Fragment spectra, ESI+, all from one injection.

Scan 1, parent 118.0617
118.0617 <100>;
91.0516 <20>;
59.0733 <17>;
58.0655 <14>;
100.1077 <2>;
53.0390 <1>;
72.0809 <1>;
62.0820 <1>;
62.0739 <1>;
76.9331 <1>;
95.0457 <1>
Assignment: Mass differences fit HCN to 91.0516. It comes off at 556 s.

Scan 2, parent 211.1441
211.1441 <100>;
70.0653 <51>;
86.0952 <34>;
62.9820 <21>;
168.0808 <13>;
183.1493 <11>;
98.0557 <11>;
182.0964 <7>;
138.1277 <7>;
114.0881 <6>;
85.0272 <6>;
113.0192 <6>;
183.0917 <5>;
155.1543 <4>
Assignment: Tentatively Cyclo(proline-leucine), CC(C)CC1NC(=O)C2CCCN2C1=O or a related isomer (C11H18N2O2, [M+H]+). Likely class: Carboxylic acids and derivatives. It comes off at 558 s.
Chance of each structure for C11H18N2O2 [M+H]+: Cyclo(proline-leucine), CC(C)CC1NC(=O)C2CCCN2C1=O: 58%; other: 42%
Assigned peaks: 70.0653 C4H8N+; 85.0272 C4H5O2+; 86.0952 C5H12N+; 138.1277 C9H16N+ (C2H3NO2 lost); 155.1543 C9H19N2+ (C2O2 lost); 183.1493 C10H19N2O+ (CO lost); 211.1441 C11H19N2O2+ (precursor)

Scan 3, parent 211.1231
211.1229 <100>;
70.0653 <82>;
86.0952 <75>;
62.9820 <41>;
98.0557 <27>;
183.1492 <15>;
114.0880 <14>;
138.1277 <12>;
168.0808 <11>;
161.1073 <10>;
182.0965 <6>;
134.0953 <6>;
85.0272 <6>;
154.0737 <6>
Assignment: C14H15N2+; most likely C14H14N2 as [M+H]+. No structure assigned. It comes off at 558 s.

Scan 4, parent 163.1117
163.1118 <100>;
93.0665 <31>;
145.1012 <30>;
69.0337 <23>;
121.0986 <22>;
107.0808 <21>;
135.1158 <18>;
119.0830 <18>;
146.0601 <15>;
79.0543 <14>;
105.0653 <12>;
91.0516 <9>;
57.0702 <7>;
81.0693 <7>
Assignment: Ion formula C11H15O+; adduct and structure open. A better scan would help confirm this. It comes off at 559 s.

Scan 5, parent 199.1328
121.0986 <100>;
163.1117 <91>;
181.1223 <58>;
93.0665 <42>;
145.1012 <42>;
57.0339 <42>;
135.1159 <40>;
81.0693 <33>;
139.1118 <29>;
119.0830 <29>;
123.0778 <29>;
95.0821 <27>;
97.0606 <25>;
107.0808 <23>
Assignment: Ion formula C11H19O3+; adduct and structure open. This ion alone may not settle the call. It comes off at 559 s.
Assigned peaks: 57.0339 C3H5O+; 81.0693 C6H9+; 135.1159 C10H15+ (CH2O2 + H2O lost); 139.1118 C9H15O+ (C2H4O2 lost); 145.1012 C11H13+ (3 H2O lost); 163.1117 C11H15O+ (2 H2O lost); 181.1223 C11H17O2+ (H2O lost)

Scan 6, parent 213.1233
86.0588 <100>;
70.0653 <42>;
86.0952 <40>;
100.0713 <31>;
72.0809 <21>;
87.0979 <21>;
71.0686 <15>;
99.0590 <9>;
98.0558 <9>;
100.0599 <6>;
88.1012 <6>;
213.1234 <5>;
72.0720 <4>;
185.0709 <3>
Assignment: Tentative composition C10H17N2O3+. It comes off at 560 s.
Assigned peaks: 70.0653 C4H8N+; 72.0809 C4H10N+; 86.0588 C4H8NO+; 86.0952 C5H12N+; 213.1234 C10H17N2O3+ (precursor)

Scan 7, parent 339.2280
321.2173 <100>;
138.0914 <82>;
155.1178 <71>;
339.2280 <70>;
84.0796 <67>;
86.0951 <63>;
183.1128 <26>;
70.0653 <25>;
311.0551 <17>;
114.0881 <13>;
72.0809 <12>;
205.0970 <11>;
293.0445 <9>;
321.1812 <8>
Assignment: Ion formula C18H31N2O4+; adduct and structure open. It comes off at 560 s.
Assigned peaks: 70.0653 C4H8N+; 72.0809 C4H10N+; 84.0796 C5H10N+; 86.0951 C5H12N+; 138.0914 C8H12NO+; 155.1178 C8H15N2O+; 183.1128 C9H15N2O2+; 339.2280 C18H31N2O4+ (precursor)

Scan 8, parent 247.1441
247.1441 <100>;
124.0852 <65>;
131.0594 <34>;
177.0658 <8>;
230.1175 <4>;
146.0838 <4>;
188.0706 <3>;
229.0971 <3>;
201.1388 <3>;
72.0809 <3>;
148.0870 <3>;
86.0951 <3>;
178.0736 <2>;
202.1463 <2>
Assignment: Tentative composition C14H19N2O2+. It comes off at 561 s.

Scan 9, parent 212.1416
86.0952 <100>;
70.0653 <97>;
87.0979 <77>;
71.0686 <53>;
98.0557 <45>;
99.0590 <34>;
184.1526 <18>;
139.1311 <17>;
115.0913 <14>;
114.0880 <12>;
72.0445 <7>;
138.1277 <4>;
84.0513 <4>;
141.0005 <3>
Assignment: Small ions: 70.0653 C4H8N+. Often a marker: 70.0653 (proline immonium); isomers are possible. It comes off at 562 s.

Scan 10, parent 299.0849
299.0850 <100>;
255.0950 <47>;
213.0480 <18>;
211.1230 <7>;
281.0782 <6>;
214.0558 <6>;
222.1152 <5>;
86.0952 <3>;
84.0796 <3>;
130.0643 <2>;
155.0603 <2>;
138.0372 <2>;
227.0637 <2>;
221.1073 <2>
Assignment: Tentative composition C16H15N2O2S+. It comes off at 564 s.
Assigned peaks: 130.0643 C9H8N+; 138.0372 C7H8NS+; 155.0603 C10H7N2+; 211.1230 C14H15N2+ (C2O2S lost); 213.0480 C12H9N2S+ (C4H6O2 lost); 214.0558 C12H10N2S+•; 221.1073 C15H13N2+ (CH2O2S lost); 222.1152 C15H14N2+•; 227.0637 C13H11N2S+ (C3H4O2 lost); 255.0950 C15H15N2S+ (CO2 lost); 299.0850 C16H15N2O2S+ (precursor)

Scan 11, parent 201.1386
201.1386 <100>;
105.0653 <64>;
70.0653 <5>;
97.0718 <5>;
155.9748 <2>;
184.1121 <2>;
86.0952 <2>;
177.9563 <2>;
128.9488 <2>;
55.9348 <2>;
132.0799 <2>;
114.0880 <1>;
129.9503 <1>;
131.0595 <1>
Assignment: Tentative composition C13H17N2+. The call may need more than this one scan. It comes off at 565 s.

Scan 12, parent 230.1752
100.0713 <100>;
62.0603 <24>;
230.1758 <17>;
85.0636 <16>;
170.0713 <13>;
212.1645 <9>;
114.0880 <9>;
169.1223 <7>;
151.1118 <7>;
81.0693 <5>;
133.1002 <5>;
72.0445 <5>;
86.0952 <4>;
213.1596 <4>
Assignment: C12H24NO3+; most likely C12H23NO3 as [M+H]+. No structure assigned. It comes off at 565 s.

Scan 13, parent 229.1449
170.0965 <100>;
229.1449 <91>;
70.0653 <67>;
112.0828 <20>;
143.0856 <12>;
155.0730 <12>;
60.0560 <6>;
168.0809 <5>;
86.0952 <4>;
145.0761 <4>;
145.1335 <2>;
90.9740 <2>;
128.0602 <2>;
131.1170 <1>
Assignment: C13H17N4+; most likely C13H16N4 as [M+H]+. No structure assigned. It comes off at 568 s.
Assigned peaks: 70.0653 C4H8N+; 86.0952 C5H12N+; 143.0856 C11H11+ (C2H6N4 lost); 145.0761 C9H9N2+ (C4H8N2 lost); 155.0730 C11H9N+•; 168.0809 C12H10N+ (CH7N3 lost); 170.0965 C12H12N+ (CH5N3 lost); 229.1449 C13H17N4+ (precursor)

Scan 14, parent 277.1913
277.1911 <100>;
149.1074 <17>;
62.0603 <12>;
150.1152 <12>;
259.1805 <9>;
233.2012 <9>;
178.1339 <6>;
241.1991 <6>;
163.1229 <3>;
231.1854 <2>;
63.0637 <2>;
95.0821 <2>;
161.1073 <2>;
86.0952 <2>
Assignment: C16H25N2O2+; most likely C16H24N2O2 as [M+H]+. No structure assigned. It comes off at 568 s.
Assigned peaks: 62.0603 C2H8NO+; 86.0952 C5H12N+; 149.1074 C9H13N2+; 150.1152 C9H14N2+•; 161.1073 C10H13N2+; 163.1229 C10H15N2+; 178.1339 C12H18O+•; 231.1854 C15H23N2+ (CH2O2 lost); 233.2012 C15H25N2+ (CO2 lost); 259.1805 C16H23N2O+ (H2O lost); 277.1911 C16H25N2O2+ (precursor)

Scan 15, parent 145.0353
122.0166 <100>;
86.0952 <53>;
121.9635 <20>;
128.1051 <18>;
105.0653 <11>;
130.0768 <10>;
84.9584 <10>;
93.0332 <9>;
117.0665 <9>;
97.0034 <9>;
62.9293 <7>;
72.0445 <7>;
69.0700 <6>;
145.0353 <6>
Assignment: Small ions: 93.0332 C6H5O+, 72.0445 C3H6NO+. It comes off at 568 s.

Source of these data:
Species: Caenorhabditis elegans
Acquired on: Q Exactive HF
Method: positive ion mode
Material: spent medium (exo-metabolome)
Genotype: cest-33 mutant
Data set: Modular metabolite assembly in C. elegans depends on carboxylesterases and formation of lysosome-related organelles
